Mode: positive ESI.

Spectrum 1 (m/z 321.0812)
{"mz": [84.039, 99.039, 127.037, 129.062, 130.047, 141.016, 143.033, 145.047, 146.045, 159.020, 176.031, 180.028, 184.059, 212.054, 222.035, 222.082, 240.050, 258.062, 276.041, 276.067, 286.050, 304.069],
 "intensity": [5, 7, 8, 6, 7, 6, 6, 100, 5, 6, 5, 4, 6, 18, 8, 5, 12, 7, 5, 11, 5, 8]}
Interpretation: Mass differences fit C6H8O6 to 145.047. Tentative composition C12H17O10+. A better scan would help confirm this. Some main peaks are unassigned, so the spectrum may be mixed. Eluted at 0.4 min.

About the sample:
Organism or sample type: Homo sapiens
MS platform: maXis
Clinical group: healthy
Material: urine
Title: DrugMetabolism
